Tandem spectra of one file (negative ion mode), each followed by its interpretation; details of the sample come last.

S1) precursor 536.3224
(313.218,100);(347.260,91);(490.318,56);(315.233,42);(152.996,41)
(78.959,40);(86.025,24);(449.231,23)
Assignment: The ion is C29H46NO8-. A better scan would help confirm this. Estimated probability 0.94.
Annotated peaks: m/z 86.025 C3H4NO2- | m/z 313.218 C21H29O2- | m/z 315.233 C21H31O2- | m/z 347.260 C22H35O3- | m/z 490.318 C28H44NO6- (CH2O2 lost)

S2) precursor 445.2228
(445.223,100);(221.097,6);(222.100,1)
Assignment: Ion C25H33O7-, likely [M-H]- of C25H34O7; structure open. A better scan would help confirm this. Estimated probability 0.92.
Annotated peaks: m/z 221.097 C16H13O- | m/z 445.223 C25H33O7- (precursor)
Ranked candidates for C25H34O7 [M-H]-: Atranone U, COC1(C)OC2C(C)=CCC3=C(C(C)C)C(O)C(=O)OC3(C)CCC(C)=C3OC(=O)C1C32 0.13 | COC(=O)C1CC2=CC(=O)CCC2(C)C23OC2CC2(C)C(CCC2(O)CCC(=O)O)C13C 0.13 | COC(=O)C12C(=O)C(C)(O)C(=O)C1(C)C(C)=CC1C3CCC(=O)OC(C)(C)C3CCC12C (in silico) 0.03 | other 0.71

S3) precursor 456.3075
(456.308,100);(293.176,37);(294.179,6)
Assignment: Ion C23H42N3O6-, likely [M-H]- of C23H43N3O6; structure open. A better scan would help confirm this. Estimated probability 0.92.
Annotated peaks: m/z 293.176 C17H25O4- | m/z 456.308 C23H42N3O6- (precursor)
